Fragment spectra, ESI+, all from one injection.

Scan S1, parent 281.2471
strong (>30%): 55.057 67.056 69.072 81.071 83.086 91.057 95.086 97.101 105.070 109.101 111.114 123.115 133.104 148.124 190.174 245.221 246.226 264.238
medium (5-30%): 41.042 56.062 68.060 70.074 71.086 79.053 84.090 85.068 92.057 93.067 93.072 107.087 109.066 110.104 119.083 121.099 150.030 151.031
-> The ion is C18H33O2+. This scan alone may not settle the call. Much of the strong signal is not assigned to this ion. Elutes at 441 s.

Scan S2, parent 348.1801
strong (>30%): 105.070 [C8H9+] 107.049 [C7H7O+] 133.065 [C9H9O+] 163.078
medium (5-30%): 57.072 77.036 91.056 93.071 [C7H9+] 98.984 103.056 121.067 131.048 135.046 [C8H7O2+] 145.064 [C10H9O+] 181.084
-> C19H26NO5+; most likely C19H22O5 as [M+NH4]+. No structure assigned. Elutes at 441 s.

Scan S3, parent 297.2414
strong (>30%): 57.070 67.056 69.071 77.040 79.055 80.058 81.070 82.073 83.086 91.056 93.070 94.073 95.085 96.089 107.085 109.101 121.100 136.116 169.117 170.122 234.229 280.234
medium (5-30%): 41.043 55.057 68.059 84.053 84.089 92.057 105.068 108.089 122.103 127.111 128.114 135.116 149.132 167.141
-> The ion is C18H33O3+. Much of the strong signal is not assigned to this ion. Elutes at 438 s.

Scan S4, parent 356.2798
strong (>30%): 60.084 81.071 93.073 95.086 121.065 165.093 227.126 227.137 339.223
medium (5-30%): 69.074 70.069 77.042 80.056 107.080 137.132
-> Tentative composition C20H38NO4+. Elutes at 440 s.

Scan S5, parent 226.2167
strong (>30%): 44.016 55.057 57.073 67.054 [C5H7+] 69.071 [C5H9+] 79.055 [C6H7+] 83.087 [C6H11+] 97.101 [C7H13+] 121.102 [C9H13+] 135.109 191.169
medium (5-30%): 43.062 55.019 [C3H3O+] 72.047 77.041 81.070 [C6H9+] 86.061 [C4H8NO+] 91.053 107.088 111.077 111.113 125.099
weak (<5%): 41.042
-> C14H28NO+; most likely C14H27NO as [M+H]+. No structure assigned. Elutes at 441 s.

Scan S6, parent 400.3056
strong (>30%): 89.061 165.089 271.152 [C14H23O5+ from *c1ccc(OCCOCCOCCOCCO)cc1]
medium (5-30%): 45.036 119.050 [C8H7O+] 121.063 133.090 183.102 [C10H15O3+] 209.120 383.283 [C22H39O5+ (NH3 lost)] 383.301
weak (<5%): 277.212
-> Likely Triton X-45(n=4), CC(C)(C)CC(C)(C)c1ccc(OCCOCCOCCOCCO)cc1 (C22H38O5, [M+NH4]+). Likely class: Benzene and substituted derivatives. Elutes at 437 s.
Possible structures for C22H38O5 [M+NH4]+ (probability): Triton X-45(n=4), CC(C)(C)CC(C)(C)c1ccc(OCCOCCOCCOCCO)cc1 78% | other 22%

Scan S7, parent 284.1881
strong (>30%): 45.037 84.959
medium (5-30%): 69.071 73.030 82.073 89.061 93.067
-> Small ions: 89.061 C4H9O2+, 69.071 C5H9+. Elutes at 439 s.

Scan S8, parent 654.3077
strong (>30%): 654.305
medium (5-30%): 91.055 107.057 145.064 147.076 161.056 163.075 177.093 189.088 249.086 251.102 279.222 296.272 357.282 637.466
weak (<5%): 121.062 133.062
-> Small ions: 147.076 C5H11N2O3+, 91.055 C7H7+. Elutes at 438 s.

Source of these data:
Source given for the study: unidentified soil organisms
Instrument: TripleTOF 5600
Material: soil
Method: positive mode, TripleTOF 5600
Data set: Nitrogen deposition soil samples
Repository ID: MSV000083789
